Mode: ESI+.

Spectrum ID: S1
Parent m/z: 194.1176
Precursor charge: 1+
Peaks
<peak mz="58.066" i="0.151"/> C3H8N+ loss of C8H8O2
<peak mz="70.065" i="0.103"/> C4H8N+ loss of C7H8O2
<peak mz="89.060" i="0.036"/>
<peak mz="107.960" i="0.141"/>
<peak mz="109.959" i="0.150"/>
<peak mz="135.044" i="0.439"/> C8H7O2+ loss of C3H9N
<peak mz="135.091" i="0.050"/>
<peak mz="136.048" i="0.036"/>
<peak mz="151.950" i="0.039"/>
<peak mz="153.949" i="0.041"/>
<peak mz="171.959" i="0.038"/>
<peak mz="177.164" i="0.061"/>
<peak mz="178.123" i="0.075"/>
<peak mz="194.118" i="1.000"/> C11H16NO2+ precursor
Annotation: Ion C11H16NO2+, likely [M+H]+ of C11H15NO2; structure open. Elutes at 58 s.

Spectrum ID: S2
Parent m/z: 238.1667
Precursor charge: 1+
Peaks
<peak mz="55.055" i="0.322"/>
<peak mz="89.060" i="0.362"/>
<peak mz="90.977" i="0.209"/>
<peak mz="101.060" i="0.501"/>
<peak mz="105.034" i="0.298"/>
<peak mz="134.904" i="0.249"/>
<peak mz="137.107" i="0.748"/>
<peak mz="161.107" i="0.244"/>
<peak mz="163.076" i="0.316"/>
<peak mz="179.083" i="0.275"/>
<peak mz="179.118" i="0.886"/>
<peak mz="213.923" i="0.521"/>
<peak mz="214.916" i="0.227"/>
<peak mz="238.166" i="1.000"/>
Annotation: Ion formula probably C10H24NO5+. The call may need more than this one scan. Elutes at 57 s.

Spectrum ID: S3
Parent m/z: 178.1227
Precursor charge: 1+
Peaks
<peak mz="55.935" i="0.050"/>
<peak mz="58.066" i="0.164"/> C3H8N+ loss of C8H8O
<peak mz="91.054" i="0.091"/> C7H7+ loss of C4H9NO
<peak mz="113.964" i="0.032"/>
<peak mz="119.049" i="0.391"/> C8H7O+ loss of C3H9N
<peak mz="120.053" i="0.034"/>
<peak mz="125.961" i="0.034"/>
<peak mz="128.951" i="0.149"/>
<peak mz="135.945" i="0.072"/>
<peak mz="146.961" i="0.115"/>
<peak mz="149.023" i="0.041"/>
<peak mz="153.956" i="0.046"/>
<peak mz="155.975" i="0.032"/>
<peak mz="178.123" i="1.000"/> C11H16NO+ precursor
Annotation: Tentatively trimethyl(phenacyl)azanium, C[N+](C)(C)CC(=O)c1ccccc1 or a related isomer (C11H16NO, [M]+). Elutes at 57 s.
Candidates for C11H16NO [M]+, with the chance of each: trimethyl(phenacyl)azanium, C[N+](C)(C)CC(=O)c1ccccc1: 0.36; something else: 0.64

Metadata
Sample origin: Rattus norvegicus
Acquired on: Q Exactive
Preparation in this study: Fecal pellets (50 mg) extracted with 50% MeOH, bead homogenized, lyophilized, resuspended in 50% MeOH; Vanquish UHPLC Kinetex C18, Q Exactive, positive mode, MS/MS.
Material: feces
Dataset: ONR RatStudy
Tags: Sleep Deprivation
Accession: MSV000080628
